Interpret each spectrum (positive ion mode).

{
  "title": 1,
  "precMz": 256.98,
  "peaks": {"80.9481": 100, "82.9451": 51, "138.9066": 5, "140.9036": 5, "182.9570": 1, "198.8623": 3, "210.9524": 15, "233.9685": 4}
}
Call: Reads as inorganic or metal-containing ion. Eluted at 35 s.

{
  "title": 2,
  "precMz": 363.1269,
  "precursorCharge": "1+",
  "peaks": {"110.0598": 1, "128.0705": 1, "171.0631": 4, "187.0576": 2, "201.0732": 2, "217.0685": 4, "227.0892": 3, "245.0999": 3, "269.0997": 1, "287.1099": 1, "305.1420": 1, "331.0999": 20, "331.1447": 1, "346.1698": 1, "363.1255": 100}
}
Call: Fragments with one fitting formula: 110.0598 C6H8NO+. No formula scored well. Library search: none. Eluted at 55 s.

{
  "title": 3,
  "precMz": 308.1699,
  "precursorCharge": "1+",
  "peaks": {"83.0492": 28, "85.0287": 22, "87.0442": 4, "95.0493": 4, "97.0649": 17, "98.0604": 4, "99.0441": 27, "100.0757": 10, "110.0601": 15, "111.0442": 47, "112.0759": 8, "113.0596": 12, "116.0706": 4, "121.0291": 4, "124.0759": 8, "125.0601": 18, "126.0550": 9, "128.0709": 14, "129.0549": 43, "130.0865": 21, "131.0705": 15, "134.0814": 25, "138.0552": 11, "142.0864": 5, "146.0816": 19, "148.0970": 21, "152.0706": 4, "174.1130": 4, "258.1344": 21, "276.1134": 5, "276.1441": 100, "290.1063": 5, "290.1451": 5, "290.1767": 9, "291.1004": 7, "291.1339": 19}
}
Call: Fragments with one fitting formula: 148.0970 C6H14NO3+, 146.0816 C6H12NO3+, 142.0864 C7H12NO2+, 138.0552 C7H8NO2+, 134.0814 C5H12NO3+, 131.0705 C6H11O3+, 130.0865 C6H12NO2+, 129.0549 C6H9O3+, 128.0709 C6H10NO2+, 126.0550 C6H8NO2+, 125.0601 C7H9O2+, 124.0759 C7H10NO+, 113.0596 C6H9O2+, 112.0759 C6H10NO+, 111.0442 C6H7O2+, 110.0601 C6H8NO+, 100.0757 C5H10NO+, 99.0441 C5H7O2+, 97.0649 C6H9O+, 85.0287 C4H5O2+, 83.0492 C5H7O+. No formula scored well. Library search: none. Eluted at 85 s.

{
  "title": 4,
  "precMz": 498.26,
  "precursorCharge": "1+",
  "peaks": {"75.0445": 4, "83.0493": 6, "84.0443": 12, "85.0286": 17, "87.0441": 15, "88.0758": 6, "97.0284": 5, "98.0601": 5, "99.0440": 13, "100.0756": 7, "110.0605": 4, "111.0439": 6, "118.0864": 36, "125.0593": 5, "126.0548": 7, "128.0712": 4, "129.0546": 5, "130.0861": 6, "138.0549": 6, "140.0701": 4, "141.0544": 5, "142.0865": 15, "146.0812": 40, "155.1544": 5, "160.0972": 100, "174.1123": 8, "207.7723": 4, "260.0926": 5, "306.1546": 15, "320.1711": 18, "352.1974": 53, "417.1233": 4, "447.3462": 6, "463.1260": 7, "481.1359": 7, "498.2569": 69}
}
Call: Fragments with one fitting formula: 174.1123 C8H16NO3+, 160.0972 C7H14NO3+, 146.0812 C6H12NO3+, 142.0865 C7H12NO2+, 141.0544 C7H9O3+, 138.0549 C7H8NO2+, 130.0861 C6H12NO2+, 129.0546 C6H9O3+, 126.0548 C6H8NO2+, 118.0864 C5H12NO2+, 111.0439 C6H7O2+, 100.0756 C5H10NO+, 99.0440 C5H7O2+, 98.0601 C5H8NO+, 88.0758 C4H10NO+, 87.0441 C4H7O2+, 85.0286 C4H5O2+, 84.0443 C4H6NO+, 83.0493 C5H7O+. No formula scored well. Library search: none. Eluted at 163 s.

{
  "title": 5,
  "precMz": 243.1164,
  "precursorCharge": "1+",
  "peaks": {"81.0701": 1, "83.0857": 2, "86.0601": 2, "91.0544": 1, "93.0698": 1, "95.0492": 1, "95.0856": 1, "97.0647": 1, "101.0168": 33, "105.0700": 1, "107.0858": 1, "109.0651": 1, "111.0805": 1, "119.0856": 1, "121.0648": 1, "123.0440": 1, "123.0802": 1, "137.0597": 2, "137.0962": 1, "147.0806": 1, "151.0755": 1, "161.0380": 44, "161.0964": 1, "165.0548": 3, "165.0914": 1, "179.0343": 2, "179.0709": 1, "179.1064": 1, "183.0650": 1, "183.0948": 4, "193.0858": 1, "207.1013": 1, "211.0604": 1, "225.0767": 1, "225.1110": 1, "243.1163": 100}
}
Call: Fragments with one fitting formula: 83.0857 C6H11+. No formula scored well. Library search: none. Eluted at 249 s.

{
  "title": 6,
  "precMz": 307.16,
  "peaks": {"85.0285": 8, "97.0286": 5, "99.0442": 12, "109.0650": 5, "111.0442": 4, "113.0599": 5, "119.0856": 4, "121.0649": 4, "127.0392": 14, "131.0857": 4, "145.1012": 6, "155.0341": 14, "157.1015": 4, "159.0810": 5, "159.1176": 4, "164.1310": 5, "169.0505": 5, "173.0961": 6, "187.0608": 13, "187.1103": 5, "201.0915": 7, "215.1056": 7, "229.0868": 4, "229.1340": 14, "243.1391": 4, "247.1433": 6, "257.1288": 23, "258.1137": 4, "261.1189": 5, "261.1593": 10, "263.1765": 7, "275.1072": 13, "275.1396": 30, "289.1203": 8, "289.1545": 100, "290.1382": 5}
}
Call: Fragments with one fitting formula: 99.0442 C5H7O2+, 85.0285 C4H5O2+. No formula scored well. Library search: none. Eluted at 254 s.

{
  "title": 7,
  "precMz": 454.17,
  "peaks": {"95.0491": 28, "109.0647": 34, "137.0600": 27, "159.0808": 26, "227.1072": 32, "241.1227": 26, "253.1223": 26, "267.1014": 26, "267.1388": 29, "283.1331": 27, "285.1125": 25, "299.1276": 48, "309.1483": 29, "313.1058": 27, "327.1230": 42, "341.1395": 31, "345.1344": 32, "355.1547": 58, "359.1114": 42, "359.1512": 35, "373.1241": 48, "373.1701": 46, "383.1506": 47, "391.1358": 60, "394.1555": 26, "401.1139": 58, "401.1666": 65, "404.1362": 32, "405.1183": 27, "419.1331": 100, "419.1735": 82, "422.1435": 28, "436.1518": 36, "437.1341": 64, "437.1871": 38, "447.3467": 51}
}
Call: Fragments with one fitting formula: 137.0600 C8H9O2+, 109.0647 C7H9O+, 95.0491 C6H7O+. No formula scored well. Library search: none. Eluted at 290 s.

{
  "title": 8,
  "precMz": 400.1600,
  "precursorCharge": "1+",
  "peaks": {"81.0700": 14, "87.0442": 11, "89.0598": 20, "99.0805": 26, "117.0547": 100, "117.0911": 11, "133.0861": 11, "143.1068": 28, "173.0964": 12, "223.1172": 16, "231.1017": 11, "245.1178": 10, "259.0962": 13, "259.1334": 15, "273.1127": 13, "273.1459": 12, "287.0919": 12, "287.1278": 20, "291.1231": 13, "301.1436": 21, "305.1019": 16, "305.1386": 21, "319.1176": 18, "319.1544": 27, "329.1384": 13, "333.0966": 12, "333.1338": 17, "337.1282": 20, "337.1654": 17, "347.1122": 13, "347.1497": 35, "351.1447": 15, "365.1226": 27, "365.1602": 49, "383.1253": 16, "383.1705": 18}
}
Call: Fragments with one fitting formula: 143.1068 C8H15O2+, 133.0861 C6H13O3+, 117.0911 C6H13O2+, 117.0547 C5H9O3+, 99.0805 C6H11O+, 89.0598 C4H9O2+, 87.0442 C4H7O2+, 81.0700 C6H9+. No formula scored well. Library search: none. Eluted at 316 s.

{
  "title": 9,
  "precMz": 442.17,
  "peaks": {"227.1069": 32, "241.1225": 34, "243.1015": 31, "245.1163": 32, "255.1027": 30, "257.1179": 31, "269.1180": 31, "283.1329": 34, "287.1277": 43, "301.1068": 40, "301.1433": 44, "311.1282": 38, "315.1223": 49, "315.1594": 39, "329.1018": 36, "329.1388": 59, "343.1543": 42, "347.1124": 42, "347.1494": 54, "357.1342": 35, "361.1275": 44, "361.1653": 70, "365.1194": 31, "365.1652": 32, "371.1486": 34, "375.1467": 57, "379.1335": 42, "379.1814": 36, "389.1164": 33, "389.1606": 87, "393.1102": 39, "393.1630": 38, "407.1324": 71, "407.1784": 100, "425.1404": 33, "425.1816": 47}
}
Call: No formula scored well. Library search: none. Eluted at 332 s.

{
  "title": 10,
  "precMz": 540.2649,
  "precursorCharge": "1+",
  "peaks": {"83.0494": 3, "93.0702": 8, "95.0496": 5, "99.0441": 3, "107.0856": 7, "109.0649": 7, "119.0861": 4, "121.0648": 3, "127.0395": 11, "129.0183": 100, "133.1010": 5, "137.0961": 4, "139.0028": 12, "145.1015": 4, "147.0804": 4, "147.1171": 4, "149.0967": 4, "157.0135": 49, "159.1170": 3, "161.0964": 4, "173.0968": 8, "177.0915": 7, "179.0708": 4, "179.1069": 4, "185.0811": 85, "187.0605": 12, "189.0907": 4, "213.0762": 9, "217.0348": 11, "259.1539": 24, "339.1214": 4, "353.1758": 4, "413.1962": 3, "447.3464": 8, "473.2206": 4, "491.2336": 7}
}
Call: Fragments with one fitting formula: 157.0135 C6H5O5+, 129.0183 C5H5O4+, 127.0395 C6H7O3+, 109.0649 C7H9O+, 107.0856 C8H11+, 93.0702 C7H9+. No formula scored well. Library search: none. Eluted at 521 s.

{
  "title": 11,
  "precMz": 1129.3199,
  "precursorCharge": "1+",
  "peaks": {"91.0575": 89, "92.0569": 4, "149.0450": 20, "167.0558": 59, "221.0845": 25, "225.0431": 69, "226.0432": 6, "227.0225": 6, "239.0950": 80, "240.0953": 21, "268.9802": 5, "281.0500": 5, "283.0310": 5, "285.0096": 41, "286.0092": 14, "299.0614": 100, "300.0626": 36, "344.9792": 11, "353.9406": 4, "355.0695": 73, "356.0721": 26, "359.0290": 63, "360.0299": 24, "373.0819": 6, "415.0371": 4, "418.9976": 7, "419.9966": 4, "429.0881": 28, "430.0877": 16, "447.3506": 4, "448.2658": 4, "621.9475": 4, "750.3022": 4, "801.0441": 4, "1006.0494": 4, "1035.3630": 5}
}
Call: Reads as siloxane background ion. Eluted at 776 s.

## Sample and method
Source given for the study: environmental samples
Instrument: Q Exactive
Setting: coral reef, Moorea
Material: reef seawater dissolved organic matter (PPL extract)
Extract: solid-phase extraction (PPL)
Project: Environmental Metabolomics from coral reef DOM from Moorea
